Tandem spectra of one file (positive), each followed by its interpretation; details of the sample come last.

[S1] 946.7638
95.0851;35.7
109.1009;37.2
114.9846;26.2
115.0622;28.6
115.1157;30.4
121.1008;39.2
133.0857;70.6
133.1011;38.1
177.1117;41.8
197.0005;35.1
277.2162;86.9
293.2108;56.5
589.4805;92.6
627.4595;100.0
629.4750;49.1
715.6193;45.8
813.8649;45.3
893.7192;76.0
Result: Tentative composition C57H102NO9+. The selected precursor is its M+2 isotope peak. It comes off at 7.7 min. Collision energy 35.

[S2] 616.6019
80.0541;1.0
84.0806;2.4 (C5H10N+)
85.1008;2.4 (C6H13+)
86.0962;1.7 (C5H12N+)
87.0437;2.4 (C4H7O2+)
89.0594;15.4
117.0907;1.6 (C6H13O2+)
133.0855;8.6
134.0895;1.3
166.0010;1.0
177.1117;4.5
221.1378;2.0
262.7331;1.0
350.3416;16.3 (C23H44NO+)
470.3497;1.2
556.0460;1.0
560.4448;1.1
616.6020;100.0 (C41H78NO2+ precursor)
Result: Composition C41H78NO2+; not identified further. A better scan would help confirm this. The spectrum may be mixed. It comes off at 7.7 min. Collision energy 35.

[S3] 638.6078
85.1010;15.6 (C6H13+)
87.0438;19.6 (C4H7O2+)
89.0594;100.0
90.0629;7.5
133.0856;55.9
145.0426;8.3
177.1119;17.2
283.2627;76.4 (C18H35O2+)
294.2404;8.5
299.0613;16.6
311.2940;88.4 (C20H39O2+)
421.8340;9.6
578.3575;10.4
638.6074;81.6 (C40H80NO4+ precursor)
Result: Composition C40H80NO4+; not identified further. A better scan would help confirm this. The spectrum may be mixed. It comes off at 7.7 min. Collision energy 35.

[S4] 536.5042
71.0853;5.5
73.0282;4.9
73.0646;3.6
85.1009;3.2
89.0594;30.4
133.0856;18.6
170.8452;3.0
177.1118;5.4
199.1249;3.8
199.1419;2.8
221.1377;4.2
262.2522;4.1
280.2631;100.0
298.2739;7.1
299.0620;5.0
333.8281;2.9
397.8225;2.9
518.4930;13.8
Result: Low-mass fragments fit 89.0594 C4H9O2+, 71.0853 C5H11+. Often a marker: 89.0594 (polyethylene glycol unit); isomers are possible. No confident formula. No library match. The spectrum may be mixed. It comes off at 7.7 min. Collision energy 35.

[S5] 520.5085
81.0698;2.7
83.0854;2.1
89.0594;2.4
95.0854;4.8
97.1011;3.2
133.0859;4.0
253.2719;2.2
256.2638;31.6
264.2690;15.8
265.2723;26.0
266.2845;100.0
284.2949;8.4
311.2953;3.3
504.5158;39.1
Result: Composition C34H66NO2+; not identified further. It comes off at 7.7 min. Collision energy 35.

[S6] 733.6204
85.1009;5.2 (C6H13+)
86.0962;6.5 (C5H12N+)
87.0438;7.3 (C4H7O2+)
89.0594;37.0
117.0906;6.5 (C6H13O2+)
124.9995;5.6 (C2H6O4P+)
133.0855;37.4
177.1117;19.3
184.0729;100.0 (C5H15NO4P+)
221.1384;6.3
313.3107;6.0
397.1064;4.4
415.3649;4.3
496.5410;4.0
548.3337;4.7
666.3038;3.9
687.4690;3.7
699.4422;4.2
Result: Ion C41H86N2O6P+, likely [M+H]+ of C41H85N2O6P; structure open. Class: Sphingolipids. A better scan would help confirm this. The spectrum may be mixed. It comes off at 7.7 min. Collision energy 35.

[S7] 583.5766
82.0650;2.1
252.2682;8.8 (C17H34N+)
264.2681;100.0 (C18H34N+)
282.2787;14.7 (C18H36NO+)
502.4979;8.8 (C34H64NO+)
520.5079;57.1 (C34H66NO2+)
548.4747;6.2
Result: Tentatively the lipid Cer 36:1;O2 (C36H71NO3, [M+NH4]+). The spectrum may be mixed. It comes off at 7.7 min. Collision energy 35.

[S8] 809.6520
124.9995;5.7 (C2H6O4P+)
184.0730;100.0 (C5H15NO4P+)
809.6547;5.1 (C47H90N2O6P+ precursor)
Result: Ion C47H90N2O6P+, likely [M+H]+ of C47H89N2O6P; structure open. It comes off at 7.7 min. Collision energy 35.

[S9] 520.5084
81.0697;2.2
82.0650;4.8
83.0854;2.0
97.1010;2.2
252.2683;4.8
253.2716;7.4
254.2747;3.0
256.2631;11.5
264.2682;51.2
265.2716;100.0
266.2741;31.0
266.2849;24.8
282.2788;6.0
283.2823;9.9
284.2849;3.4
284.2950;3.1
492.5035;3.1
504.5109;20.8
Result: Composition C34H66NO2+; not identified further. Much of the strong signal is not assigned to this ion. It comes off at 7.7 min. Collision energy 35.

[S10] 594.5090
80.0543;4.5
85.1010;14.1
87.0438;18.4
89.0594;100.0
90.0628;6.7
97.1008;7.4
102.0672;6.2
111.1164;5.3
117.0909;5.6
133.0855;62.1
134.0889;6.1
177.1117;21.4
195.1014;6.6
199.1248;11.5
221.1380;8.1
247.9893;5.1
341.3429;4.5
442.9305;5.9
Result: Low-mass fragments fit 117.0909 C6H13O2+, 111.1164 C8H15+, 97.1008 C7H13+, 89.0594 C4H9O2+, 87.0438 C4H7O2+, 85.1010 C6H13+. Often a marker: 89.0594 (polyethylene glycol unit); isomers are possible. No confident formula. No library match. The spectrum may be mixed. It comes off at 7.7 min. Collision energy 35.

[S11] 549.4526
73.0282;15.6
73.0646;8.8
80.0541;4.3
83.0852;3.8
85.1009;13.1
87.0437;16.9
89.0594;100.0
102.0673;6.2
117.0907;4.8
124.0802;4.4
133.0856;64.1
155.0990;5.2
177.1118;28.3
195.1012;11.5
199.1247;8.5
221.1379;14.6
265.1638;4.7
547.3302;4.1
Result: Low-mass fragments fit 89.0594 C4H9O2+, 87.0437 C4H7O2+, 85.1009 C6H13+, 73.0646 C4H9O+, 73.0282 C3H5O2+. Often a marker: 89.0594 (polyethylene glycol unit); isomers are possible. No confident formula. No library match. The spectrum may be mixed. It comes off at 7.7 min. Collision energy 35.

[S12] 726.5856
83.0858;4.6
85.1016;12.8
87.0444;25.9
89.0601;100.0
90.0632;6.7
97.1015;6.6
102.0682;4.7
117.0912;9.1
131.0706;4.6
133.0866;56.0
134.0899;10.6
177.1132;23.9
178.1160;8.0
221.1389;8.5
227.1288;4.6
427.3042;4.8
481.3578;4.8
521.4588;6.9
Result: Low-mass fragments fit 117.0912 C6H13O2+, 97.1015 C7H13+, 87.0444 C4H7O2+, 85.1016 C6H13+. No confident formula. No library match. It comes off at 7.7 min. Collision energy 35.

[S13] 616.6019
84.0806;1.5 (C5H10N+)
84.1069;0.9
85.1009;1.9 (C6H13+)
86.0961;1.4 (C5H12N+)
87.0438;2.6 (C4H7O2+)
89.0594;17.0
90.0628;2.5
97.1007;1.3 (C7H13+)
117.0907;1.0 (C6H13O2+)
133.0855;10.8
134.0892;2.0
177.1117;5.0
221.1382;1.7
285.1285;0.9
350.3417;15.2 (C23H44NO+)
599.4629;1.4
603.9626;1.1
616.6019;100.0 (C41H78NO2+ precursor)
Result: Composition C41H78NO2+; not identified further. A better scan would help confirm this. The spectrum may be mixed. It comes off at 7.7 min. Collision energy 35.

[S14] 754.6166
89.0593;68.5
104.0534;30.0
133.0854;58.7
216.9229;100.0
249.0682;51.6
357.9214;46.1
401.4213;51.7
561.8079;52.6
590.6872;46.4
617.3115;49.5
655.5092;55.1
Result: Tentative composition C44H84NO8+. A better scan would help confirm this. Much of the strong signal is not assigned to this ion. The spectrum may be mixed. It comes off at 7.8 min. Collision energy 35.

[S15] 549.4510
73.0282;23.2 (C3H5O2+)
83.0490;9.8 (C5H7O+)
85.1010;11.5 (C6H13+)
87.0439;17.1 (C4H7O2+)
89.0594;100.0
97.1009;6.6 (C7H13+)
117.0908;10.2 (C6H13O2+)
121.1008;8.0 (C9H13+)
133.0855;70.9
140.1812;6.6
149.0959;14.1 (C10H13O+)
167.1066;10.3 (C10H15O2+)
177.0905;10.7 (C11H13O2+)
177.1117;26.2
195.1012;53.7 (C11H15O3+)
199.1253;10.2
213.1114;10.9 (C11H17O4+)
221.1379;9.9
Result: Tentative composition C34H61O5+. This ion alone may not settle the call. The spectrum may be mixed. It comes off at 7.8 min. Collision energy 35.

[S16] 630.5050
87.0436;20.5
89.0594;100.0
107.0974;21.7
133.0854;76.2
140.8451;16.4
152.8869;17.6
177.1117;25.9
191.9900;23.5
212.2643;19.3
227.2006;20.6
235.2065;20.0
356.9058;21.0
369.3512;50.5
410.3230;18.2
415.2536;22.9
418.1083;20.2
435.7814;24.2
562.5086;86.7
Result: Tentative composition C32H70NO10+. The selected precursor is its M+2 isotope peak. It comes off at 7.8 min. Collision energy 35.

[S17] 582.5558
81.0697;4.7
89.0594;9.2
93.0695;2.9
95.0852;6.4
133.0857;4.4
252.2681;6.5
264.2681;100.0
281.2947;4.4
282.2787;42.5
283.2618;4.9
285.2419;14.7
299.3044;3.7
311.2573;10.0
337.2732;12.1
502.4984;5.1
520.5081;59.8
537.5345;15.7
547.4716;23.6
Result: Low-mass fragments fit 95.0852 C7H11+, 89.0594 C4H9O2+. Tentative formulas, best first: C35H72N3O3+ (86% of fragment height). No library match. The spectrum may be mixed. It comes off at 7.8 min. Collision energy 35.

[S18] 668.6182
83.0853;2.1
85.1009;4.6 (C6H13+)
87.0437;6.0 (C4H7O2+)
89.0594;29.7
97.1008;2.0
111.1165;1.9
117.0908;3.0
133.0855;17.0
134.0891;2.4
177.1119;6.6
221.1375;2.6
283.2626;86.8 (C18H35O2+)
311.2939;89.9 (C20H39O2+)
313.3102;1.9
668.6176;100.0 (C41H82NO5+ precursor)
Result: Tentative composition C41H82NO5+. The spectrum may be mixed. It comes off at 7.8 min. Collision energy 35.

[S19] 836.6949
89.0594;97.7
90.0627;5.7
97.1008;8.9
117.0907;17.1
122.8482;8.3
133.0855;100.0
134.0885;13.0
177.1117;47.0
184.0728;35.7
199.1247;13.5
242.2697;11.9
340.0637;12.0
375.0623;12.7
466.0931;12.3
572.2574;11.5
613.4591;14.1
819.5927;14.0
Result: Low-mass fragments fit 117.0907 C6H13O2+, 97.1008 C7H13+, 89.0594 C4H9O2+. Often a marker: 89.0594 (polyethylene glycol unit); isomers are possible. No confident formula. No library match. The spectrum may be mixed. It comes off at 7.8 min. Collision energy 35.

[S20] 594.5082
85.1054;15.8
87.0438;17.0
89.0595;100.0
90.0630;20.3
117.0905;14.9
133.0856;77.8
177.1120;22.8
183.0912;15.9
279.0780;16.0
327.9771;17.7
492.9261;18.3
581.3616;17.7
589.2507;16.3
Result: Low-mass fragments fit 117.0905 C6H13O2+, 89.0595 C4H9O2+, 87.0438 C4H7O2+. Often a marker: 89.0595 (polyethylene glycol unit); isomers are possible. No confident formula. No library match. It comes off at 7.8 min. Collision energy 35.

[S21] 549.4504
73.0281;15.5 (C3H5O2+)
73.0646;6.7 (C4H9O+)
80.0542;5.0
85.1009;17.5 (C6H13+)
87.0438;16.4 (C4H7O2+)
89.0594;100.0
97.1008;3.9
107.0701;5.2 (C4H11O3+)
117.0906;10.5 (C6H13O2+)
131.0698;3.8
133.0855;63.4
155.0992;5.1
175.0958;3.5
177.1117;41.3
195.1012;6.0 (C11H15O3+)
199.1248;10.6
213.1118;4.8 (C11H17O4+)
221.1376;12.7
Result: Tentative composition C34H61O5+. This ion alone may not settle the call. The spectrum may be mixed. It comes off at 7.8 min. Collision energy 35.

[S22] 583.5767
82.0649;2.1
87.0438;2.0
89.0594;9.5
133.0856;3.9
177.1118;2.8
236.2368;2.7
252.2682;10.1 (C17H34N+)
264.2681;100.0 (C18H34N+)
282.2787;17.9 (C18H36NO+)
283.2820;2.5
502.4981;6.9 (C34H64NO+)
520.5081;45.7 (C34H66NO2+)
521.5113;3.2
538.5385;3.4
Result: Tentatively the lipid Cer 36:1;O2 (C36H71NO3, [M+NH4]+). The spectrum may be mixed. It comes off at 7.8 min. Collision energy 35.

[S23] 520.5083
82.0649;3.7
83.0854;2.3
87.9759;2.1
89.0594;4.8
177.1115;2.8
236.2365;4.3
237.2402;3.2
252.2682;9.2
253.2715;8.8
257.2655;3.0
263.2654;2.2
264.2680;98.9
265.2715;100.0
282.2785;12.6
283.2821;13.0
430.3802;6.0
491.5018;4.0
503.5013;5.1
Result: Tentative composition C34H66NO2+. A better scan would help confirm this. Much of the strong signal is not assigned to this ion. It comes off at 7.8 min. Collision energy 35.

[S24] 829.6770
124.9995;6.6 (C2H6O4P+)
184.0730;100.0 (C5H15NO4P+)
829.6803;2.9 (C47H94N2O7P+ precursor)
Result: Tentative composition C47H94N2O7P+. It comes off at 7.8 min. Collision energy 35.

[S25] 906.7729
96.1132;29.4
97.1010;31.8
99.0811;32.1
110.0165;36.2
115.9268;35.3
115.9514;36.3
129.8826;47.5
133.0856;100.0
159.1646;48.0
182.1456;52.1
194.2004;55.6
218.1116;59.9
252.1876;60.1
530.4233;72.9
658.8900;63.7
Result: Tentative composition C55H104NO8+. A better scan would help confirm this. It comes off at 7.9 min. Collision energy 35.

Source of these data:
Species: Homo sapiens
Instrument: Obitrap ID-X Tribrid
Run details: material: tibial bone; decomposition stage: Fresh; method: reversed-phase C18, positive ESI, lipidomics; clinical group: deceased body donor; time: 2-10 days (fresh, pre-placement)
Project: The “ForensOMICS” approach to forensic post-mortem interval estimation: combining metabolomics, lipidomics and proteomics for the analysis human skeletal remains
